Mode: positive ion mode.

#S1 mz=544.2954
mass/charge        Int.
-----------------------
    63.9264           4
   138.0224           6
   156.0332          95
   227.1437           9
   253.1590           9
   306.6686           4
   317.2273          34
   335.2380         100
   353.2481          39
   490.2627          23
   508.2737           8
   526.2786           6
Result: Ion C27H46NO8S+, likely [M+H]+ of C27H45NO8S; structure open. It comes off at 17.7 min.
Structure candidates, most likely first: CC(CCC(=O)NC(CO)CS(=O)(=O)O)C1CCC2C3C(=O)CC4CC(O)CCC4(C)C3CC(O)C12C as [M+H]+ (in silico) 0.17; CC(CCC(=O)NC(CO)CS(=O)(=O)O)C1C(O)C(O)C2C3CC(O)C4CC(O)CCC4(C)C3CCC12C as [M+H-H2O]+ 0.04; not listed 0.79

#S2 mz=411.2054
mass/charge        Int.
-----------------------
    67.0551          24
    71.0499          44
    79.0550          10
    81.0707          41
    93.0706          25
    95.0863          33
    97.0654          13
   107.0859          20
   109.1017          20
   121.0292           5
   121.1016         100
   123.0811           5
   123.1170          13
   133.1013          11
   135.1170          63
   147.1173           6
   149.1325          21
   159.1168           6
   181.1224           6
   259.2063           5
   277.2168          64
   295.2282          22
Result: Low-mass fragments fit 135.1170 C10H15+, 121.1016 C9H13+, 71.0499 C4H7O+. No formula scored well. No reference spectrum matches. It comes off at 17.7 min.

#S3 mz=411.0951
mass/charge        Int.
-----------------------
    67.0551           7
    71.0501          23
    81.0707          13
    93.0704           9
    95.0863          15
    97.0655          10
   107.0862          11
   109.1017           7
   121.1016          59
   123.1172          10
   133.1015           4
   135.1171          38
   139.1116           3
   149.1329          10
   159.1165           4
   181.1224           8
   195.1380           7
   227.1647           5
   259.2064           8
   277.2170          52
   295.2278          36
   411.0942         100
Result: Low-mass fragments fit 135.1171 C10H15+, 121.1016 C9H13+, 71.0501 C4H7O+. No formula scored well. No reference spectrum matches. It comes off at 17.7 min.

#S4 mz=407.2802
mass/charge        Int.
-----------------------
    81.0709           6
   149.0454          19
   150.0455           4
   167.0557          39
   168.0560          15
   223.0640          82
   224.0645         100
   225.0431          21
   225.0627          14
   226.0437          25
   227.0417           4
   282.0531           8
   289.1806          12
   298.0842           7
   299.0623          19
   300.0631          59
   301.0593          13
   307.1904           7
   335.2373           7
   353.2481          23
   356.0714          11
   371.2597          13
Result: Neutral losses: 2 H2O to 371.2597, 3 H2O to 353.2481. Ion C24H39O5+, likely [M+H]+ of C24H38O5; structure open. Some main peaks are unassigned, so the spectrum may be mixed. It comes off at 17.7 min.

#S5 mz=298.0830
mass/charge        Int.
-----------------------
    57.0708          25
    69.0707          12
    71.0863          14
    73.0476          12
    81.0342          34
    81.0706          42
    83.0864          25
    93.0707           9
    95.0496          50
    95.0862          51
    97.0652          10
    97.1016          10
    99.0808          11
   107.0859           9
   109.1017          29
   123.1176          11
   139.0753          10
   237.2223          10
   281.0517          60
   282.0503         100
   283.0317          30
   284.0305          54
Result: Low-mass fragments fit 95.0862 C7H11+, 95.0496 C6H7O+, 81.0706 C6H9+. No formula scored well. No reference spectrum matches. It comes off at 17.7 min.

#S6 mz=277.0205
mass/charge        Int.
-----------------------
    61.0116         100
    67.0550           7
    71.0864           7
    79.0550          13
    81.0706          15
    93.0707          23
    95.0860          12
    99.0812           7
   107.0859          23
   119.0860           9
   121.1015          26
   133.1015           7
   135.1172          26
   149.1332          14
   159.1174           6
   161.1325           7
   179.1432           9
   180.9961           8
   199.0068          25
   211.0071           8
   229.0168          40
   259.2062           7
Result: Neutral losses: CH4S to 229.0168. Low-mass fragments fit 71.0864 C5H11+, 67.0550 C5H7+. Candidate ion formulas, none certain: C10H13O5S2+, score 0.78. If right, neutral C10H12O5S2, [M+H]+. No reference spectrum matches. It comes off at 17.7 min.

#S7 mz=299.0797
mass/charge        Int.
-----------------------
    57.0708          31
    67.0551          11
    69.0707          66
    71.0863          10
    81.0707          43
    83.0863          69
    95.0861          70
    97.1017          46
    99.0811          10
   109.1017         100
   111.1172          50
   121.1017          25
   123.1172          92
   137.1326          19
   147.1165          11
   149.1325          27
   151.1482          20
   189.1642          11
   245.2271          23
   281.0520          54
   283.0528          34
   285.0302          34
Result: Low-mass fragments fit 123.1172 C9H15+, 109.1017 C8H13+, 95.0861 C7H11+. No formula scored well. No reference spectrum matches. It comes off at 17.8 min.

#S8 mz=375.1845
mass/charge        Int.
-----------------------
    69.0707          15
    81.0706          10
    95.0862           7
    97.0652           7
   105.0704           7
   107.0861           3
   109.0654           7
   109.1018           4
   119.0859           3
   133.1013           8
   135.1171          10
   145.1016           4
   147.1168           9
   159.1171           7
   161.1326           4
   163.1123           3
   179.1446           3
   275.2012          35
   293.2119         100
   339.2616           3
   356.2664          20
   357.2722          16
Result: Low-mass fragments fit 135.1171 C10H15+, 81.0706 C6H9+, 69.0707 C5H9+. No formula scored well. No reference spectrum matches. It comes off at 17.8 min.

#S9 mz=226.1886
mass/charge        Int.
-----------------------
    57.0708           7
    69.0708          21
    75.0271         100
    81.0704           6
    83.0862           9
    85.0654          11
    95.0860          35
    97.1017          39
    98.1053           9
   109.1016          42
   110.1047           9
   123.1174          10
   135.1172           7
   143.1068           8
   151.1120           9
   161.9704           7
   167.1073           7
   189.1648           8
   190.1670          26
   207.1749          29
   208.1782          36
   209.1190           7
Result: Neutral losses: H2O to 208.1782, 2 H2O to 190.1670. Ion formula C14H25O2+; adduct and structure open. The selected precursor is its M+1 isotope peak. It comes off at 17.8 min.

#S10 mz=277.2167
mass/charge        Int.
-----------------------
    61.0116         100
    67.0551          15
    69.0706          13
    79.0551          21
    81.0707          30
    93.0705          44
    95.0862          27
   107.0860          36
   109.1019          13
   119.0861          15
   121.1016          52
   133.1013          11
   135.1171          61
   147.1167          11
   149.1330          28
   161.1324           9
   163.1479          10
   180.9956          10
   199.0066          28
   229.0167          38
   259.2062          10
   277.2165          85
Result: Neutral losses: H2O to 259.2062. Ion formula C18H29O2+; adduct and structure open. Class: Fatty Acyls. It comes off at 17.8 min.

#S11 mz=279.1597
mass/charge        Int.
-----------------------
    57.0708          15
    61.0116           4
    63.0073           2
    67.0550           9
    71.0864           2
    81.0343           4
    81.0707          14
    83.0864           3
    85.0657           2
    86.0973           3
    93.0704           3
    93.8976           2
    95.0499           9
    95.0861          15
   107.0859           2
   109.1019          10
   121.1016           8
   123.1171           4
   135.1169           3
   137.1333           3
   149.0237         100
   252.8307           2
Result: [M+H]+ of C16H22O4; a weak lead is Dibutyl phthalate, CCCCOC(=O)c1ccccc1C(=O)OCCCC or something close to it. Class: Benzene and substituted derivatives. It comes off at 17.8 min.
Structure candidates for C16H22O4 [M+H]+, most likely first: Dibutyl phthalate, CCCCOC(=O)c1ccccc1C(=O)OCCCC 0.65; Diisobutyl phthalate, CC(C)COC(=O)c1ccccc1C(=O)OCC(C)C 0.06; not listed 0.29

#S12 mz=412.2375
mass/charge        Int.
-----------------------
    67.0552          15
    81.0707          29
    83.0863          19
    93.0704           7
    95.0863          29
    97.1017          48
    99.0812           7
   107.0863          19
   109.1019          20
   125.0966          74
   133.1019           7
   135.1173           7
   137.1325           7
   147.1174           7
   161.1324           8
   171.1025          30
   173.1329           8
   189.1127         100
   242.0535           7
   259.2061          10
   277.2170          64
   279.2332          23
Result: Ion formula probably C18H38NO7S+. It comes off at 17.8 min.

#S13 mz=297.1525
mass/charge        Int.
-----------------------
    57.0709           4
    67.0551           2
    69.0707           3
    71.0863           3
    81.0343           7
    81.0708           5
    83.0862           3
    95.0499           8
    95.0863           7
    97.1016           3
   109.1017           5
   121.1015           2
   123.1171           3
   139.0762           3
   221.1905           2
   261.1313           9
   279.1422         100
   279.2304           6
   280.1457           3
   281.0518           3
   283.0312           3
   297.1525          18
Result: Neutral losses: H2O to 279.1422. Low-mass fragments fit 95.0863 C7H11+, 95.0499 C6H7O+, 81.0343 C5H5O+. Candidate ion formulas, none certain: C16H25O3S+, score 0.90. If right, neutral C16H24O3S, [M+H]+. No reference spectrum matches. It comes off at 17.8 min.

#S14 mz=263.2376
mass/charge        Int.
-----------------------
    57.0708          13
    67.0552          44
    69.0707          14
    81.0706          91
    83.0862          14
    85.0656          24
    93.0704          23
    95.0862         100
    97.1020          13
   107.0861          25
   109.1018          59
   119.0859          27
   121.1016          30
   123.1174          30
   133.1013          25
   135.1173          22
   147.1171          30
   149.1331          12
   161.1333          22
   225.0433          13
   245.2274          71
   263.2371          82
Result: Neutral losses: H2O to 245.2274. Ion formula C18H31O+; adduct and structure open. It comes off at 17.9 min.

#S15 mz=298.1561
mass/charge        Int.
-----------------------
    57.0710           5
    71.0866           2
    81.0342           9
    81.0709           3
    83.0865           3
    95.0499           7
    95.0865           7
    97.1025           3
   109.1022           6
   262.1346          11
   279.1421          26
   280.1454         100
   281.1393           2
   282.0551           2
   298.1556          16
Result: Neutral losses: H2O to 280.1454, 2 H2O to 262.1346. Low-mass fragments fit 95.0865 C7H11+, 95.0499 C6H7O+, 81.0342 C5H5O+. Candidate ion formulas, none certain: C17H20N3O2+, score 0.87. If right, neutral C17H19N3O2, [M+H]+. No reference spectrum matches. It comes off at 17.9 min.

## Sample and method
Organism: Mus musculus
MS platform: Q-Exactive
Study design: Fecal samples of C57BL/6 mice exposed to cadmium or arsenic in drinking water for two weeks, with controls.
Medium: drinking water
Strain: C57BL/6
Material: feces
Method: nanoLC Q-Exactive positive DDA
Time: 2 weeks exposure
Title: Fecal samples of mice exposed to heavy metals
